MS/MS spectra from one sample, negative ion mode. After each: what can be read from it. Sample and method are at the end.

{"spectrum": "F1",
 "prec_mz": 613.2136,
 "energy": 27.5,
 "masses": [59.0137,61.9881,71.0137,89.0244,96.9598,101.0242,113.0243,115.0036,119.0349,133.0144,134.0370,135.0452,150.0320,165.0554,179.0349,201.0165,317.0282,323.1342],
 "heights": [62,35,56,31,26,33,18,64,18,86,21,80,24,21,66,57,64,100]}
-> Tentative composition C28H37O15-. (p = 0.81).
Fragment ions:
m/z 59.0137 C2H3O2-
m/z 71.0137 C3H3O2-
m/z 89.0244 C3H5O3-
m/z 101.0242 C4H5O3-
m/z 113.0243 C5H5O3-
m/z 115.0036 C4H3O4-
m/z 119.0349 C4H7O4-
m/z 133.0144 C4H5O5-
m/z 134.0370 C8H6O2-•
m/z 135.0452 C8H7O2-
m/z 150.0320 C8H6O3-•
m/z 165.0554 C9H9O3-
m/z 179.0349 C9H7O4-

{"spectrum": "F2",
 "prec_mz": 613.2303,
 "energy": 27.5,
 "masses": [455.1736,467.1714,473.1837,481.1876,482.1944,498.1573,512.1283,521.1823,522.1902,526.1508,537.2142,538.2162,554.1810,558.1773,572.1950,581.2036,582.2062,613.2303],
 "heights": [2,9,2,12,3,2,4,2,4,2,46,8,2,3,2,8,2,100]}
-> Mass differences fit CH4O to 581.2036, C5H8O4 to 481.1876. Candidate ion formulas, none certain: C33H33N4O8-, score 0.14.

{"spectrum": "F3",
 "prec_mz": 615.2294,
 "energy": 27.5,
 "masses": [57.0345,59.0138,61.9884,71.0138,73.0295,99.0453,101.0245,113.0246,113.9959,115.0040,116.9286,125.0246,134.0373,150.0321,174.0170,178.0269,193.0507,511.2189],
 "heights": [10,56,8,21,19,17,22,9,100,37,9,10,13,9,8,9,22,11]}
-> Tentative composition C28H39O15-. (p = 0.82).
Fragment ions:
m/z 57.0345 C3H5O-
m/z 59.0138 C2H3O2-
m/z 71.0138 C3H3O2-
m/z 73.0295 C3H5O2-
m/z 99.0453 C5H7O2-
m/z 101.0245 C4H5O3-
m/z 113.0246 C5H5O3-
m/z 113.9959 C4H2O4-•
m/z 115.0040 C4H3O4-
m/z 125.0246 C6H5O3-
m/z 134.0373 C8H6O2-•
m/z 193.0507 C10H9O4-
m/z 511.2189 C25H35O11-

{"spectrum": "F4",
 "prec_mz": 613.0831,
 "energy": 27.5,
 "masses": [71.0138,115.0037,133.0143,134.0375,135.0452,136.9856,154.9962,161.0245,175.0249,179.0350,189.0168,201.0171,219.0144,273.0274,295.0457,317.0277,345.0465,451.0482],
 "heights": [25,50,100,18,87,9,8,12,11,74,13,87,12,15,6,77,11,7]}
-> Low-mass fragments fit 115.0037 C4H3O4-, 71.0138 C3H3O2-.

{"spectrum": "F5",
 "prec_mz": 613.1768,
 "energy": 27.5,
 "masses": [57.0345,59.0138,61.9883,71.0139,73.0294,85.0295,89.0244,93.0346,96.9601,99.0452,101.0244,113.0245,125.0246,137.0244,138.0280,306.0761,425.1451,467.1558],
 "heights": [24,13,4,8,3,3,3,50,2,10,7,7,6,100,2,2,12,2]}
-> Ion C27H33O16-, likely [M-H]- of C27H34O16; structure open. (p = 0.83).
Fragment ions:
m/z 57.0345 C3H5O-
m/z 59.0138 C2H3O2-
m/z 71.0139 C3H3O2-
m/z 93.0346 C6H5O-
m/z 99.0452 C5H7O2-
m/z 101.0244 C4H5O3-
m/z 113.0245 C5H5O3-
m/z 125.0246 C6H5O3-
m/z 137.0244 C7H5O3-
m/z 425.1451 C20H25O10-

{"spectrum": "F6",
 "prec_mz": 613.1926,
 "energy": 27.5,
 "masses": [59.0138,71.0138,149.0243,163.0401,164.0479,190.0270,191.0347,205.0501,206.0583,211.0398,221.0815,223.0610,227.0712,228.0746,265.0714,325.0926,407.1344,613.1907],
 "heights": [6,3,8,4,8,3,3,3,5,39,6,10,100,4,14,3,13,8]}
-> Tentative composition C31H33O13-. (p = 0.59).
Fragment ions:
m/z 59.0138 C2H3O2-
m/z 149.0243 C8H5O3-
m/z 211.0398 C13H7O3-
m/z 221.0815 C12H13O4-
m/z 223.0610 C11H11O5-
m/z 227.0712 C14H11O3-
m/z 265.0714 C13H13O6-
m/z 407.1344 C20H23O9-
m/z 613.1907 C31H33O13- precursor

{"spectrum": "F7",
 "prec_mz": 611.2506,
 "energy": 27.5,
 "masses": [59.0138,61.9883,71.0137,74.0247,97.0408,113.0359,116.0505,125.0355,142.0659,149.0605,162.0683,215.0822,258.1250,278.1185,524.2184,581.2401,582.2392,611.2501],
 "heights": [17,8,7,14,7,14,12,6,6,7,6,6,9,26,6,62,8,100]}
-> Mass differences fit CH2O to 581.2401. Low-mass fragments fit 125.0355 C5H5N2O2-, 116.0505 C8H6N-, 113.0359 C4H5N2O2-, 97.0408 C4H5N2O-, 74.0247 C2H4NO2-, 71.0137 C3H3O2-, 59.0138 C2H3O2-.

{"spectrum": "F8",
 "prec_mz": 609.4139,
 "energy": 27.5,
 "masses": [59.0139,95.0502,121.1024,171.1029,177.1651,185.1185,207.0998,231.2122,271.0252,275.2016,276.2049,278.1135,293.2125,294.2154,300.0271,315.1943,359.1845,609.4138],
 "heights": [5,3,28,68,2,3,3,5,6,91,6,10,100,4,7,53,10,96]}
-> Low-mass fragments fit 171.1029 C9H15O3-, 121.1024 C9H13-, 59.0139 C2H3O2-.

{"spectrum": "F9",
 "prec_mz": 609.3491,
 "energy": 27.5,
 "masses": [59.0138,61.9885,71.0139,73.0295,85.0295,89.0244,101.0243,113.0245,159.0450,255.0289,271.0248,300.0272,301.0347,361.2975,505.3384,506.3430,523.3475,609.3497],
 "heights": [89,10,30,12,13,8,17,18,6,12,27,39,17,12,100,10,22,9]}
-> Ion C29H53O13-, likely [M-H]- of C29H54O13; structure open. (p = 0.84).
Fragment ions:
m/z 59.0138 C2H3O2-
m/z 71.0139 C3H3O2-
m/z 73.0295 C3H5O2-
m/z 85.0295 C4H5O2-
m/z 89.0244 C3H5O3-
m/z 101.0243 C4H5O3-
m/z 113.0245 C5H5O3-
m/z 159.0450 C10H7O2-
m/z 361.2975 C20H41O5-
m/z 505.3384 C26H49O9-
m/z 609.3497 C29H53O13- precursor

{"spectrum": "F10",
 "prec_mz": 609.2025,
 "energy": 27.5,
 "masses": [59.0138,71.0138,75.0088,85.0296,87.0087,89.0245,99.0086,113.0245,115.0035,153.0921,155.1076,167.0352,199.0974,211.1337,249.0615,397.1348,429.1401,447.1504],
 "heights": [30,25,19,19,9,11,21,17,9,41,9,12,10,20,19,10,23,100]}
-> Mass differences fit C6H10O5 to 447.1504, C6H12O6 to 429.1401. Candidate ion formulas, none certain: C25H37O17-, score 0.56; C19H38N4O16P-, score 0.11. If C25H37O17-: fragment formulas: 447.1504 C19H27O12-, 429.1401 C19H25O11-, 397.1348 C15H25O12-, 249.0615 C9H13O8-, 211.1337 C12H19O3-, 199.0974 C10H15O4-, 167.0352 C8H7O4-, 155.1076 C9H15O2-, 153.0921 C9H13O2-, 115.0035 C4H3O4-, 113.0245 C5H5O3-, 99.0086 C4H3O3-, 89.0245 C3H5O3-, 87.0087 C3H3O3-, 85.0296 C4H5O2-, 75.0088 C2H3O3-, 71.0138 C3H3O2-, 59.0138 C2H3O2-.

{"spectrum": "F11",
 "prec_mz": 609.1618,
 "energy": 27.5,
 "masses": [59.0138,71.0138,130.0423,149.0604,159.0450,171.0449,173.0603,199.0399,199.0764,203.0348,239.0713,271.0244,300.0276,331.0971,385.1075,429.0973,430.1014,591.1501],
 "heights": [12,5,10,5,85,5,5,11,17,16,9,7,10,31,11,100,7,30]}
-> Ion C31H29O13-, likely [M-H]- of C31H30O13; structure open. (p = 0.78).
Fragment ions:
m/z 59.0138 C2H3O2-
m/z 71.0138 C3H3O2-
m/z 130.0423 C9H6O-•
m/z 149.0604 C9H9O2-
m/z 159.0450 C10H7O2-
m/z 171.0449 C11H7O2-
m/z 173.0603 C11H9O2-
m/z 199.0399 C12H7O3-
m/z 199.0764 C13H11O2-
m/z 203.0348 C11H7O4-
m/z 239.0713 C15H11O3-
m/z 300.0276 C15H8O7-•
m/z 591.1501 C31H27O12- (loss of H2O)

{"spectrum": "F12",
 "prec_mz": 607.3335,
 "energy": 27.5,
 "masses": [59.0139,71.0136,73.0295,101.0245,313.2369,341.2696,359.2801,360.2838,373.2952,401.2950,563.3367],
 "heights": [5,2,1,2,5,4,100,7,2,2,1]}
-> Ion C29H51O13-, likely [M-H]- of C29H52O13; structure open. (p = 0.74).
Fragment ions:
m/z 59.0139 C2H3O2-
m/z 341.2696 C20H37O4-
m/z 359.2801 C20H39O5-

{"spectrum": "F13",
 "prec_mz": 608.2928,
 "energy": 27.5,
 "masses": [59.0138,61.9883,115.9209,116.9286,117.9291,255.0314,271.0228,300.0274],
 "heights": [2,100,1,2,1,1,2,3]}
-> Candidate ion formulas, none certain: C28H50NO9S2-, score 0.17.

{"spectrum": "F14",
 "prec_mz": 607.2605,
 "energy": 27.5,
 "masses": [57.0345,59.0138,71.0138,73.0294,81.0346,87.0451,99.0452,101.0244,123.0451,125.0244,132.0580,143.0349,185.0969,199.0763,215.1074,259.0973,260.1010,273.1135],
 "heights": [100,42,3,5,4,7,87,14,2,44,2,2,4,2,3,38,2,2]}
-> Ion C27H43O15-, likely [M-H]- of C27H44O15; structure open. (p = 0.85).
Fragment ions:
m/z 57.0345 C3H5O-
m/z 59.0138 C2H3O2-
m/z 73.0294 C3H5O2-
m/z 87.0451 C4H7O2-
m/z 99.0452 C5H7O2-
m/z 101.0244 C4H5O3-
m/z 125.0244 C6H5O3-
m/z 259.0973 C15H15O4-

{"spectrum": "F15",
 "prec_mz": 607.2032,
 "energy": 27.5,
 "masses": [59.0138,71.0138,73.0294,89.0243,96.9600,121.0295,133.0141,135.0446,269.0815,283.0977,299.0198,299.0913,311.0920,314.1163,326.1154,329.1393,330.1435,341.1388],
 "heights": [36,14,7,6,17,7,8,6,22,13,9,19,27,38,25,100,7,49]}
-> Ion C29H35O14-, likely [M-H]- of C29H36O14; structure open. (p = 0.83).
Fragment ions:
m/z 59.0138 C2H3O2-
m/z 71.0138 C3H3O2-
m/z 73.0294 C3H5O2-
m/z 89.0243 C3H5O3-
m/z 121.0295 C7H5O2-
m/z 133.0141 C4H5O5-
m/z 135.0446 C8H7O2-
m/z 269.0815 C16H13O4-
m/z 283.0977 C17H15O4-
m/z 314.1163 C18H18O5-•
m/z 329.1393 C19H21O5-

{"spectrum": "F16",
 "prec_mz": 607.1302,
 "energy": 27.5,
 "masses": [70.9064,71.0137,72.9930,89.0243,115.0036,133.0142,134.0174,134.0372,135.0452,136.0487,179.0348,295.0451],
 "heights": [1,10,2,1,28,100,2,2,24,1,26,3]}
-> Ion C27H27O16-, likely [M-H]- of C27H28O16; structure open. (p = 0.74).
Fragment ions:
m/z 71.0137 C3H3O2-
m/z 115.0036 C4H3O4-
m/z 133.0142 C4H5O5-
m/z 135.0452 C8H7O2-
m/z 179.0348 C9H7O4-

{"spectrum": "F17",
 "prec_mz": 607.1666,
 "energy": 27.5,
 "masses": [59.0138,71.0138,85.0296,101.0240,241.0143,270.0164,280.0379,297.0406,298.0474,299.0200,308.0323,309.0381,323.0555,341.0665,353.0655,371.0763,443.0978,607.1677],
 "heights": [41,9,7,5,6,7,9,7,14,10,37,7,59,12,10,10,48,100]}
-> Ion formula C28H31O15-; adduct and structure open. (p = 1.00).
Fragment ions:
m/z 59.0138 C2H3O2-
m/z 71.0138 C3H3O2-
m/z 85.0296 C4H5O2-
m/z 101.0240 C4H5O3-
m/z 297.0406 C16H9O6-
m/z 341.0665 C18H13O7-
m/z 443.0978 C22H19O10-
m/z 607.1677 C28H31O15- precursor

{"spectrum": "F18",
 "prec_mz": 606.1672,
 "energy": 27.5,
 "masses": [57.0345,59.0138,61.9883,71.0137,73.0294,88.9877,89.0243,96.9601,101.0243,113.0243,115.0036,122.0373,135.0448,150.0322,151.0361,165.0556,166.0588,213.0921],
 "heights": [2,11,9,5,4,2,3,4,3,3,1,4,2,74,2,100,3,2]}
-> Low-mass fragments fit 71.0137 C3H3O2-, 59.0138 C2H3O2-.

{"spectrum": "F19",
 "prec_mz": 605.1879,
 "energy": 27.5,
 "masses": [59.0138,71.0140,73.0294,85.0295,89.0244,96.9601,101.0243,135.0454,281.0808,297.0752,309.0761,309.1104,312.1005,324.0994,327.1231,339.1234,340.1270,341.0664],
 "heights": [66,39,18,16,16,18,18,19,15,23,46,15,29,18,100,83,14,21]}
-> Ion C29H33O14-, likely [M-H]- of C29H34O14; structure open. (p = 0.92).
Fragment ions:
m/z 59.0138 C2H3O2-
m/z 71.0140 C3H3O2-
m/z 73.0294 C3H5O2-
m/z 85.0295 C4H5O2-
m/z 89.0244 C3H5O3-
m/z 101.0243 C4H5O3-
m/z 135.0454 C8H7O2-
m/z 312.1005 C18H16O5-•
m/z 339.1234 C20H19O5-
m/z 341.0664 C18H13O7-

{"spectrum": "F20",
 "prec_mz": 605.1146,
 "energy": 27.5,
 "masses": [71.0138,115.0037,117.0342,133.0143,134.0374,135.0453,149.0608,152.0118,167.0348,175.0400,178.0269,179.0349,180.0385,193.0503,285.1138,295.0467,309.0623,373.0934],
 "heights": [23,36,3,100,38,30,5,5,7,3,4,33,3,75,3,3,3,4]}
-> Low-mass fragments fit 115.0037 C4H3O4-, 71.0138 C3H3O2-.

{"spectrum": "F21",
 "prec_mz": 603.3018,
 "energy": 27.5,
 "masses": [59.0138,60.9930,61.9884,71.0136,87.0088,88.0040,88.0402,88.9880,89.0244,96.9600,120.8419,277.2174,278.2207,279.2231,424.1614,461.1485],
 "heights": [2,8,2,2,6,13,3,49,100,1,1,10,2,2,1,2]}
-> Low-mass fragments fit 89.0244 C3H5O3-, 87.0088 C3H3O3-. Candidate ion formulas, none certain: C34H43N4O4S-, score 0.10.

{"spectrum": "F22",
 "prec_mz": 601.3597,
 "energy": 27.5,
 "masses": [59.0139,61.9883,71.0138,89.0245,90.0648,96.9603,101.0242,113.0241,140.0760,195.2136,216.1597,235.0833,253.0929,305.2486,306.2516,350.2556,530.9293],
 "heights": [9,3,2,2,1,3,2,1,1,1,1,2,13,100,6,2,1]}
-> Tentative composition C31H53O11-. (p = 0.84).
Fragment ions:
m/z 59.0139 C2H3O2-
m/z 253.0929 C9H17O8-
m/z 305.2486 C20H33O2-

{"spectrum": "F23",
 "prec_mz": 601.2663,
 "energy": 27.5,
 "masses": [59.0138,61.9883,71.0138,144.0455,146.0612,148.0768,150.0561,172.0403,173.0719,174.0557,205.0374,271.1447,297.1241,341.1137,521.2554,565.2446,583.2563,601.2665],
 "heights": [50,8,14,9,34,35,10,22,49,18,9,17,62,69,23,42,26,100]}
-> Mass differences fit H2O to 583.2563. Low-mass fragments fit 173.0719 C10H9N2O-, 71.0138 C3H3O2-, 59.0138 C2H3O2-.

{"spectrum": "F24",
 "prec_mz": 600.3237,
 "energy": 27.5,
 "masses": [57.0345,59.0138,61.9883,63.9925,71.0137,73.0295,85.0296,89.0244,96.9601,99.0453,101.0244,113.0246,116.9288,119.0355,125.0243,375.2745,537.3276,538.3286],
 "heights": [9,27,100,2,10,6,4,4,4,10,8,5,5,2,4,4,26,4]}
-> Candidate ion formulas, none certain: C26H50NO14-, score 0.86. If C26H50NO14-: fragments: 113.0246 C5H5O3-, 101.0244 C4H5O3-, 99.0453 C5H7O2-, 89.0244 C3H5O3-, 73.0295 C3H5O2-, 71.0137 C3H3O2-, 59.0138 C2H3O2-, 57.0345 C3H5O-.

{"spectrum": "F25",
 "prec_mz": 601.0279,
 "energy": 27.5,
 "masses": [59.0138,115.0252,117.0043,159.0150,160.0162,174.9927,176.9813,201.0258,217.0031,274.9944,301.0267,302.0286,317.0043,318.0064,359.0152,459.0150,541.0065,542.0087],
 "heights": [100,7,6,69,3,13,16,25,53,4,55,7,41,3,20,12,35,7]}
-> Mass differences fit C2H4O2 to 541.0065. Low-mass fragments fit 59.0138 C2H3O2-.

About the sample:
Study organism: Ficus carica
MS platform: Q Exactive
Title: Reference metabolome of Ficus carica, several tissues, redundant spectra removed
